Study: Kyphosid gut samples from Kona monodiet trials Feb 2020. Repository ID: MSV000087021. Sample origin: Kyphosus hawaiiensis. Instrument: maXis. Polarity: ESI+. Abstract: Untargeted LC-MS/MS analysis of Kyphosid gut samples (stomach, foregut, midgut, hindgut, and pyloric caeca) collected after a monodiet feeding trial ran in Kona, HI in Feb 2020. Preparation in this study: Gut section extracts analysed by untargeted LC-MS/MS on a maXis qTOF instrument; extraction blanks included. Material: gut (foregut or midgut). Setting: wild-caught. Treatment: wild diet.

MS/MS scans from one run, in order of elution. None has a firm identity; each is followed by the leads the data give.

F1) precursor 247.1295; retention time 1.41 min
84.0434: 10000 C4H6NO+
84.0799: 3696 C5H10N+
85.0468: 437
85.0853: 397
86.0959: 854 C5H12N+
93.0708: 502
102.0557: 1013 C4H8NO2+
103.0552: 407
115.0857: 388
116.0713: 492 C5H10NO2+
118.0830: 522
120.0804: 536 C8H10N+
121.0629: 2534
123.0414: 586
129.1027: 1013 C6H13N2O+
130.0501: 1908 C5H8NO3+
130.0860: 1306 C6H12NO2+
138.0901: 790
153.0695: 596
156.1037: 2683
184.0969: 7100 C9H14NO3+
185.0997: 1157
208.9755: 397
230.1024: 760 C10H16NO5+
What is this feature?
Ion C10H19N2O5+, likely [M+H]+ of C10H18N2O5; structure open. A better scan would help confirm this. Estimated probability 0.90.
Candidates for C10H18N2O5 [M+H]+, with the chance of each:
  gamma-glutamylvaline, CC(C)C(NC(=O)CCC(N)C(=O)O)C(=O)O, p=21%
  none of these, p=79%

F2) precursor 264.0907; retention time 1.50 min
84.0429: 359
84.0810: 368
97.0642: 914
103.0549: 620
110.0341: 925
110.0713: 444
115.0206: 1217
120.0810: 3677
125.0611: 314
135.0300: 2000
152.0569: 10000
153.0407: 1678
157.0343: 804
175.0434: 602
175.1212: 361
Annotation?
Fragments with one fitting formula: 135.0300 C5H3N4O+, 120.0810 C8H10N+, 110.0341 C4H4N3O+. Possible markers: 120.0810 (phenylalanine immonium).

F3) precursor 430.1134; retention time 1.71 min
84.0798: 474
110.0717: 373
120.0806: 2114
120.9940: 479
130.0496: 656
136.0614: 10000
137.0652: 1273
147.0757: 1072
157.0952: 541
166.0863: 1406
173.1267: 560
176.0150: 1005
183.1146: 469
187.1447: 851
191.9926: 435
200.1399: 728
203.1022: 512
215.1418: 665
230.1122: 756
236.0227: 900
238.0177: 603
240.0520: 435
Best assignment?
Fragments with one fitting formula: 147.0757 C5H11N2O3+, 136.0614 C5H6N5+, 130.0496 C5H8NO3+, 120.0806 C8H10N+. Possible markers: 136.0614 (protonated adenine), 120.0806 (phenylalanine immonium).

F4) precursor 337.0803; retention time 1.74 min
81.0328: 6250 C5H5O+
82.0346: 381
91.0533: 589 C7H7+
119.0498: 1022 C8H7O+
120.0814: 626 C8H10N+
127.0506: 682 C5H7N2O2+
136.0757: 10000 C8H10NO+
137.0786: 630
164.0707: 339
175.1092: 343
190.1233: 327
235.1474: 691
Annotation?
[M+H]+ of C11H17N2O8P; a weak lead is Cc1cn(C2CC(O)C(COP(=O)(O)CO)O2)c(=O)[nH]c1=O or something close to it. Estimated probability 0.50.

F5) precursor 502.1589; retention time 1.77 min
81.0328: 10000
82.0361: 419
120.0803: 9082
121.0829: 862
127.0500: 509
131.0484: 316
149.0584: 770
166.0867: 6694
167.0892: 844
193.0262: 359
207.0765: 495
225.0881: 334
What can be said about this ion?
Fragments with one fitting formula: 166.0867 C9H12NO2+, 127.0500 C5H7N2O2+, 120.0803 C8H10N+. Possible markers: 120.0803 (phenylalanine immonium). Tentative formulas, best first: C20H29N3O10P+ (score 0.31, explains 92%); C25H25N3NaO7+ (score 0.09, explains 92%).

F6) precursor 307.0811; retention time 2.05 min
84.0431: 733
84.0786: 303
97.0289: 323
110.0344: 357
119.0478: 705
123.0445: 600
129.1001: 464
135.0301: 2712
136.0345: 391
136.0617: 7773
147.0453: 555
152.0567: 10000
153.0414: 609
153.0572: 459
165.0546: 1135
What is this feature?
Fragments with one fitting formula: 136.0617 C5H6N5+, 135.0301 C5H3N4O+, 123.0445 C7H7O2+. Possible markers: 136.0617 (protonated adenine).

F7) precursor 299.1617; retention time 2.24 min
84.0798: 459 C5H10N+
120.0826: 519
129.1019: 386
142.0843: 330
182.0849: 379
191.1179: 382
209.1273: 477 C11H17N2O2+
211.1081: 10000 C10H15N2O3+
212.1086: 1414
240.1463: 2983 C12H20N2O3+•
255.0983: 1083 C11H15N2O5+
299.1594: 2502 C14H23N2O5+ precursor
Annotation?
Tentative composition C14H23N2O5+. Estimated probability 0.77.

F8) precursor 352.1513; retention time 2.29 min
84.0440: 1467 C4H6NO+
101.0688: 369
102.0545: 724 C4H8NO2+
103.0514: 378
120.0802: 10000 C8H10N+
121.0842: 1121
130.0497: 739 C5H8NO3+
156.0776: 364
187.0712: 2168 C7H11N2O4+
249.1242: 757 C13H17N2O3+
What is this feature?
[M+H]+ of C16H21N3O6; probably Phe-Glu-Gly, NC(Cc1ccccc1)C(=O)NC(CCC(=O)O)C(=O)NCC(=O)O or a near isomer. Estimated probability 0.76.
Candidates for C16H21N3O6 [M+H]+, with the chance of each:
  Phe-Glu-Gly, NC(Cc1ccccc1)C(=O)NC(CCC(=O)O)C(=O)NCC(=O)O, p=76%
  none of these, p=24%

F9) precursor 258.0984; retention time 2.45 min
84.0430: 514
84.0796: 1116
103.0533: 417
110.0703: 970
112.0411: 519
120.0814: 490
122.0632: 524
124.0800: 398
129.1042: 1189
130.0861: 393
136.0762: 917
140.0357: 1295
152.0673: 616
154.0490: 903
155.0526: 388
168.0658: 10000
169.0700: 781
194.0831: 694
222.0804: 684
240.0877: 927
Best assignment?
Tentative formulas, best first: C11H16NO6+ (score 0.71, explains 34%). The first would be C11H15NO6 as [M+H]+. Assuming C11H16NO6+: fragments: 168.0658 C8H10NO3+, 154.0490 C7H8NO3+, 136.0762 C8H10NO+, 120.0814 C8H10N+, 103.0533 C8H7+.

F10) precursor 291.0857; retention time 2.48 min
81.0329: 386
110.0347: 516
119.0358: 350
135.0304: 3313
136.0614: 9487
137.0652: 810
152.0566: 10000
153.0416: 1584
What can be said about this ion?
Fragments with one fitting formula: 136.0614 C5H6N5+, 110.0347 C4H4N3O+. Possible markers: 136.0614 (protonated adenine).

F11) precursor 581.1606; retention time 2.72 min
81.0322: 499
136.0615: 10000 C5H6N5+
137.0628: 845
152.0571: 1299 C5H6N5O+
216.0874: 326
332.0768: 3394
333.0790: 381
What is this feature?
[M+H]+ of C20H25N10O9P; a weak lead is Nc1nc2c(ncn2C2CC(OP(=O)(O)OCC3OC(n4cnc5c(N)ncnc54)CC3O)C(CO)O2)c(=O)[nH]1 or something close to it. Estimated probability 0.52.
Candidates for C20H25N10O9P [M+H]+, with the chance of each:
  Nc1nc2c(ncn2C2CC(OP(=O)(O)OCC3OC(n4cnc5c(N)ncnc54)CC3O)C(CO)O2)c(=O)[nH]1, p=23%
  Nc1nc2c(ncn2C2CC(O)C(COP(=O)(O)OC3CC(n4cnc5c(N)ncnc54)OC3CO)O2)c(=O)[nH]1, p=21%
  Nc1nc2c(ncn2C2CC(O)C(COP(=O)(O)OCC3OC(n4cnc5c(N)ncnc54)CC3O)O2)c(=O)[nH]1, p=6%
  none of these, p=50%

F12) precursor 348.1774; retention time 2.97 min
84.0443: 889 C4H6NO+
86.0960: 1838 C5H12N+
87.0537: 563
98.0590: 623 C5H8NO+
102.0543: 3125 C4H8NO2+
105.0664: 595 C3H9N2O2+
110.0665: 301
120.0799: 422 C8H10N+
126.0551: 8311 C6H8NO2+
127.0586: 547
129.1026: 1138 C6H13N2O+
132.1022: 2705 C6H14NO2+
136.0363: 326
136.0616: 5249
141.0671: 371
143.0685: 313
144.0663: 3662 C6H10NO3+
145.0653: 467 C10H9O+
153.0666: 806 C7H9N2O2+
154.0504: 4941 C7H8NO3+
155.0530: 569
171.0764: 3704 C7H11N2O3+
172.0603: 918 C7H10NO4+
172.1148: 697
183.1144: 454
189.0878: 10000
190.0923: 915
197.1288: 2491 C10H17N2O2+
217.0838: 1500 C11H11N3O2+•
227.0916: 435 C11H15O5+
243.1335: 2300 C11H19N2O4+
Identity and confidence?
Ion formula C14H26N3O7+; adduct and structure open. Estimated probability 1.00.

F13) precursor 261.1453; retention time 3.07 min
84.0436: 10000 C4H6NO+
84.0812: 312
85.0472: 458
86.0957: 9043 C5H12N+
87.1000: 779
102.0552: 549 C4H8NO2+
110.0706: 372
120.0802: 890 C8H10N+
129.1015: 558 C6H13N2O+
130.0497: 3037 C5H8NO3+
132.1017: 1954 C6H14NO2+
142.0504: 629 C6H8NO3+
152.1068: 653 C9H14NO+
170.1175: 1892 C9H16NO2+
198.1132: 3926 C10H16NO3+
199.1148: 370
244.1193: 1421
Which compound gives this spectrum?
[M+H]+ of C11H20N2O5; probably gamma-Glutamylleucine, CC(C)CC(NC(=O)CCC(N)C(=O)O)C(=O)O or a near isomer. Estimated probability 0.90.
Candidates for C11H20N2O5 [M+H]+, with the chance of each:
  gamma-Glutamylleucine, CC(C)CC(NC(=O)CCC(N)C(=O)O)C(=O)O, p=47%
  gamma-Glu-Ile, CCC(C)C(NC(=O)CCC(N)C(=O)O)C(=O)O, p=5%
  CC(C)CC(NC(CCC(N)=O)C(=O)O)C(=O)O, p=4%
  Glu-Leu, CC(C)CC(NC(=O)C(N)CCC(=O)O)C(=O)O, p=3%
  none of these, p=41%

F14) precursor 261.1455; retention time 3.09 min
84.0436: 10000 C4H6NO+
84.0801: 672 C5H10N+
85.0463: 349
86.0957: 7788 C5H12N+
102.0540: 1105 C4H8NO2+
110.0711: 324
120.0802: 638 C8H10N+
129.1012: 568 C6H13N2O+
130.0499: 3088 C5H8NO3+
130.0852: 342
132.1012: 1503 C6H14NO2+
136.0754: 339
142.0489: 460 C6H8NO3+
152.1073: 303
156.0661: 401 C7H10NO3+
170.1183: 2070 C9H16NO2+
198.1133: 2822
244.1197: 682
Annotation?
[M+H]+ of C11H20N2O5; probably gamma-Glutamylleucine, CC(C)CC(NC(=O)CCC(N)C(=O)O)C(=O)O or a near isomer. Estimated probability 0.90.
Candidates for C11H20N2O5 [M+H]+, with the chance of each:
  gamma-Glutamylleucine, CC(C)CC(NC(=O)CCC(N)C(=O)O)C(=O)O, p=47%
  gamma-Glu-Ile, CCC(C)C(NC(=O)CCC(N)C(=O)O)C(=O)O, p=5%
  CC(C)CC(NC(CCC(N)=O)C(=O)O)C(=O)O, p=4%
  Glu-Leu, CC(C)CC(NC(=O)C(N)CCC(=O)O)C(=O)O, p=3%
  none of these, p=41%

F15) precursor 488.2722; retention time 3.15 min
86.0961: 1342 C5H12N+
112.0503: 633 C4H6N3O+
112.0763: 408 C6H10NO+
116.0721: 374
129.1017: 1074 C6H13N2O+
130.0864: 2017 C6H12NO2+
131.0834: 315
136.0632: 801
147.1145: 567
152.0565: 1213 C5H6N5O+
157.0974: 1438 C7H13N2O2+
159.0772: 318
169.1338: 10000 C9H17N2O+
170.1378: 1121
175.1090: 1033
185.0925: 1969 C8H13N2O3+
189.0855: 320
189.1234: 1157 C8H17N2O3+
197.1286: 5098 C10H17N2O2+
198.1320: 490
203.1036: 1300
207.0989: 1006
215.1440: 428
225.1234: 305
231.0996: 585
238.1193: 316
243.1331: 377
244.1331: 398
248.1585: 393
268.1310: 487
282.1483: 375
286.1443: 339
286.1768: 5630
287.1801: 872
304.1508: 2974 C12H22N3O6+
387.2195: 354
What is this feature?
Tentative composition C21H38N5O8+. A better scan would help confirm this. Estimated probability 0.70.
Candidates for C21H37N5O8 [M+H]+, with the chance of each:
  CC(C)CC(N)C(=O)NC(C)C(=O)N1CCCC1C(=O)NC(CO)C(=O)NC(C(=O)O)C(C)O, p=7%
  CCC(C)C(NC(=O)C(C)N)C(=O)N1CCCC1C(=O)NC(CO)C(=O)NC(C(=O)O)C(C)O (in silico), p=3%
  none of these, p=90%

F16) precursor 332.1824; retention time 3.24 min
84.0436: 3484 C4H6NO+
84.0801: 864 C5H10N+
86.0955: 4255 C5H12N+
102.0545: 10000 C4H8NO2+
103.0567: 401
110.0615: 683
112.0755: 582 C6H10NO+
120.0801: 634 C8H10N+
127.0868: 628 C6H11N2O+
128.0706: 670 C6H10NO2+
129.0657: 323
129.1023: 1610 C6H13N2O+
130.0505: 511 C5H8NO3+
130.0862: 3711 C6H12NO2+
132.1011: 3623 C6H14NO2+
136.0751: 606 C8H10NO+
138.0554: 382
141.0654: 500 C6H9N2O2+
144.0789: 388
147.1130: 745 C6H15N2O2+
155.0813: 2739 C7H11N2O2+
157.0985: 845
159.0910: 992 C10H11N2+
170.0605: 470 C11H8NO+
173.0926: 8101 C7H13N2O3+
174.0949: 644
175.1111: 1125 C12H15O+
187.1446: 606 C9H19N2O2+
188.0696: 369
197.1289: 3904 C10H17N2O2+
198.1291: 382
199.1812: 380
201.0868: 1006 C8H13N2O4+
215.1364: 320
243.1343: 2250 C11H19N2O4+
248.1611: 352
Best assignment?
Ion C14H26N3O6+, likely [M+H]+ of C14H25N3O6; structure open. Estimated probability 0.81.
